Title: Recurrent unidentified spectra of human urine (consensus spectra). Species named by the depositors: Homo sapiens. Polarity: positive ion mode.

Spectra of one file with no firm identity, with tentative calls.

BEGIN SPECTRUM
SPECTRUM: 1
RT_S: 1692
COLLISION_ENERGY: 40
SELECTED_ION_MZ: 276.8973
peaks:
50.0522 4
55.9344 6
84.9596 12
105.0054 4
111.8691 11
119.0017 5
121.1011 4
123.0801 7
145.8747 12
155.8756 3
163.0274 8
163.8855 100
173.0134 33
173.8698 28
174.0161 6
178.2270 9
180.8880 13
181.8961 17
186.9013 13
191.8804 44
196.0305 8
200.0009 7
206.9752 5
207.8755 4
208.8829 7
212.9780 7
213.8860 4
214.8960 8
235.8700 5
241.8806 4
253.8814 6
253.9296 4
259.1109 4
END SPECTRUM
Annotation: Likely inorganic or metal-containing ion.

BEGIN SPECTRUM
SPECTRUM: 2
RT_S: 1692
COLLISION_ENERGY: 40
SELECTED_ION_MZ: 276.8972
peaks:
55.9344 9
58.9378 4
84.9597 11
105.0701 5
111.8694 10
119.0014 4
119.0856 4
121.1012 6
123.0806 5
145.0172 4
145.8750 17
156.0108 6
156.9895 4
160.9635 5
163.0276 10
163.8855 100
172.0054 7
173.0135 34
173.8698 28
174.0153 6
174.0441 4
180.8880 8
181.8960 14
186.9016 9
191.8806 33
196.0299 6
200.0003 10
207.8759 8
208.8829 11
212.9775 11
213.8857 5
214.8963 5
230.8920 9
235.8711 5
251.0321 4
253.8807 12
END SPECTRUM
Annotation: Likely inorganic or metal-containing ion.

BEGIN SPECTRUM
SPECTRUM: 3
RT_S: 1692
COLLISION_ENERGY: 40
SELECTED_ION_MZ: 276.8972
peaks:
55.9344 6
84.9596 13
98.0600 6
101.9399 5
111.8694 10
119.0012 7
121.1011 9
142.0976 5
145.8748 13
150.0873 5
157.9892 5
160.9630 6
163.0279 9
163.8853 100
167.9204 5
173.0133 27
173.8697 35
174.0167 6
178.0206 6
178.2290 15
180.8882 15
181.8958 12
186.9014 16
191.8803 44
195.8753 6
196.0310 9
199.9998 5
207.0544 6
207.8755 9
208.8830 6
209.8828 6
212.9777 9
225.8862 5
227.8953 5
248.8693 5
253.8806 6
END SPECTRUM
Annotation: Likely inorganic or metal-containing ion.

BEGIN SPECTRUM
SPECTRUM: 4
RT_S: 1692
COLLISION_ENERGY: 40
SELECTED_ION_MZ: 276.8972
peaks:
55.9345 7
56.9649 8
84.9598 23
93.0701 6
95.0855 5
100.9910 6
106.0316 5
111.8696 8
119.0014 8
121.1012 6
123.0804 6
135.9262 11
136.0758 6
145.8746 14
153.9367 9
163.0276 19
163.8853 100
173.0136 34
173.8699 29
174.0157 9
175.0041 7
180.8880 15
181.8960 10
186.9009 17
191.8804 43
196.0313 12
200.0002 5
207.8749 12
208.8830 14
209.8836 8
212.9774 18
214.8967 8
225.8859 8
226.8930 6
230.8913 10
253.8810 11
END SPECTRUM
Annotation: Likely inorganic or metal-containing ion.

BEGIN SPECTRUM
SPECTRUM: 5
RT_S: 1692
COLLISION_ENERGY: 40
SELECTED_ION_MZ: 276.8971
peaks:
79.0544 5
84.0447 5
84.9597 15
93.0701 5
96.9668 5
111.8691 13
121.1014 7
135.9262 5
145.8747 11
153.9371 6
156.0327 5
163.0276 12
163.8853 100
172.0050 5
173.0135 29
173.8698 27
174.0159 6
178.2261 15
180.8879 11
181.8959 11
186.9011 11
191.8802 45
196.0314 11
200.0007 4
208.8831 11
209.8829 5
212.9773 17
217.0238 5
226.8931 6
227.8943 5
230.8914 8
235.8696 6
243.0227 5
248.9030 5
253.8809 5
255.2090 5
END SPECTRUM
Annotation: Likely inorganic or metal-containing ion.

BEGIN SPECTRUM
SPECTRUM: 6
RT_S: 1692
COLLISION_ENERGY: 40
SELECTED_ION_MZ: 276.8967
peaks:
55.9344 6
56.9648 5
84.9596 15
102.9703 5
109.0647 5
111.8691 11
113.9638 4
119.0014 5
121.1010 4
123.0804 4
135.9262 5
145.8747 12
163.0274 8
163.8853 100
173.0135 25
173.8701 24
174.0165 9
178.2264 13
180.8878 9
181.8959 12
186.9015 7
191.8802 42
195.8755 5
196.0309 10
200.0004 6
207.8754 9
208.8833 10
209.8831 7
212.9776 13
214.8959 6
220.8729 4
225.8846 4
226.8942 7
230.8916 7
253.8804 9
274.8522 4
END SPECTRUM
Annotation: Likely inorganic or metal-containing ion.

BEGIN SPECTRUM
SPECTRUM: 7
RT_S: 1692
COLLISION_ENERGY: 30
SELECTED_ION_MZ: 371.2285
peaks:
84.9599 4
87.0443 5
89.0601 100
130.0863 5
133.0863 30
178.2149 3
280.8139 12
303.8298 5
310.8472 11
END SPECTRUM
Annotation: [M+H]+ of C16H34O9; best candidate, uncertain: Octaethylene glycol, OCCOCCOCCOCCOCCOCCOCCOCCO. A better scan would help confirm this.
Ranked candidates for C16H34O9 [M+H]+: Octaethylene glycol, OCCOCCOCCOCCOCCOCCOCCOCCO 0.64; other 0.36
Peak assignments: 87.0443 C4H7O2+; 89.0601 C4H9O2+; 133.0863 C6H13O3+

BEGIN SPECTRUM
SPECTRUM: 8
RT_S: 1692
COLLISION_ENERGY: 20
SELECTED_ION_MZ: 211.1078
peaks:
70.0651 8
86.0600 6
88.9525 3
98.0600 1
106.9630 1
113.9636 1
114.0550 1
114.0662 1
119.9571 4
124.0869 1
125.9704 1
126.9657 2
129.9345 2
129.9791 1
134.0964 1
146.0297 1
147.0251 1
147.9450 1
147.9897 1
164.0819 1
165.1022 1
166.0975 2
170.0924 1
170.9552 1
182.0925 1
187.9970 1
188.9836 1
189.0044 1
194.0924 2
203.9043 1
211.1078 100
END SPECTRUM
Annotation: Ion C10H15N2O3+, likely [M+H]+ of C10H14N2O3; structure open.

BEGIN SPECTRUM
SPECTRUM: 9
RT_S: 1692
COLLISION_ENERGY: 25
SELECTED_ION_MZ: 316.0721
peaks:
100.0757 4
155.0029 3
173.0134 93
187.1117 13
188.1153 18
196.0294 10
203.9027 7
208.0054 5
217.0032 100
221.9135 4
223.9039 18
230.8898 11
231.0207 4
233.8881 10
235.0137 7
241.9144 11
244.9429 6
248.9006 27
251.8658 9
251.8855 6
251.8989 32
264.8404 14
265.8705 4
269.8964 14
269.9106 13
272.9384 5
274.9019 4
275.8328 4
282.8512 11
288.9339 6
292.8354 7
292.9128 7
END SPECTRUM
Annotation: Likely iron adduct ion: FeC8H23N3O4Cl+.

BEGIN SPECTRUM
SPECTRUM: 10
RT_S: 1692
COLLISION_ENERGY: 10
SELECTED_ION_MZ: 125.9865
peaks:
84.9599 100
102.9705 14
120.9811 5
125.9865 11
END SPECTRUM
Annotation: Likely calcium adduct ion: CaC3H4NO2+.

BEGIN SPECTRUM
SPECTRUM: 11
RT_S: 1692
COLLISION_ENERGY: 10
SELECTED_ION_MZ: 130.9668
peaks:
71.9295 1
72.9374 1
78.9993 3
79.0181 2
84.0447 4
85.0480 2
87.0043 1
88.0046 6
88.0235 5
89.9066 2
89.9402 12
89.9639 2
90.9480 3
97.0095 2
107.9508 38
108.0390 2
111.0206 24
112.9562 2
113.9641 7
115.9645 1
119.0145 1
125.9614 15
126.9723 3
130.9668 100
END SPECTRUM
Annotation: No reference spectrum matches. Formula: undetermined.

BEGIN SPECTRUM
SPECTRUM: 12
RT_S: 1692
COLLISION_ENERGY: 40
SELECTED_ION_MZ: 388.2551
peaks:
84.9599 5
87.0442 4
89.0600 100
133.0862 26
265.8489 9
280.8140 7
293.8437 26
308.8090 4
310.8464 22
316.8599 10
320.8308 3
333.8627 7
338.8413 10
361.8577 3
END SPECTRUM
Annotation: [M+NH4]+ of C16H34O9, probably Octaethylene glycol, OCCOCCOCCOCCOCCOCCOCCOCCO. A better scan would help confirm this.
Ranked candidates for C16H34O9 [M+NH4]+: Octaethylene glycol, OCCOCCOCCOCCOCCOCCOCCOCCO 0.77; other 0.23
Peak assignments: 87.0442 C4H7O2+; 89.0600 C4H9O2+ (*CCOCCO); 133.0862 C6H13O3+ (*CCOCCOCCO)

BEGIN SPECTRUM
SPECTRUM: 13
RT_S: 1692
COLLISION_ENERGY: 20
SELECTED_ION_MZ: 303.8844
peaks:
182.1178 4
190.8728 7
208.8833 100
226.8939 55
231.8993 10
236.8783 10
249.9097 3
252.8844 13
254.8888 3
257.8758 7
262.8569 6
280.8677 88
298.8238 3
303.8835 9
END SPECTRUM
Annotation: Likely inorganic or metal-containing ion.

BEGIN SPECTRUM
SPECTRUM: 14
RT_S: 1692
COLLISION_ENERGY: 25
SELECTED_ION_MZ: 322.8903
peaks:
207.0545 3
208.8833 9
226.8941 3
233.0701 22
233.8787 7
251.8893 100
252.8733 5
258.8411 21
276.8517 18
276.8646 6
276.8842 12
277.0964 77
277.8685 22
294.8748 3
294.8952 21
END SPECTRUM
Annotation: Likely inorganic or metal-containing ion.

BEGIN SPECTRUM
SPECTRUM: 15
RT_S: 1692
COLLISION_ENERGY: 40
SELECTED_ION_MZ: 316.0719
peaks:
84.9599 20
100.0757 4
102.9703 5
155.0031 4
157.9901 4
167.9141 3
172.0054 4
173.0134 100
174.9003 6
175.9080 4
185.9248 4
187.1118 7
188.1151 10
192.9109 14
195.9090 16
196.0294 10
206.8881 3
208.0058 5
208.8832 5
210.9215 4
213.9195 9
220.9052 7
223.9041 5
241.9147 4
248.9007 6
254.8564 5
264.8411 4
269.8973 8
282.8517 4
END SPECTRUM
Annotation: Likely metal adduct ion.

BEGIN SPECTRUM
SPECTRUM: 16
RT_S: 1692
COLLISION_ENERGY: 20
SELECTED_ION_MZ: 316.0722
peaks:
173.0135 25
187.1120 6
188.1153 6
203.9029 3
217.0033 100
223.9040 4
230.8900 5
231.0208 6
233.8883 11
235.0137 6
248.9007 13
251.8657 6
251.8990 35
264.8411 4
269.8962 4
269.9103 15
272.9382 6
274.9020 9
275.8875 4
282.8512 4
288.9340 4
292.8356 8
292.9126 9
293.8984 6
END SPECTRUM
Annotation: Likely iron adduct ion: FeC8H23N3O4Cl+.
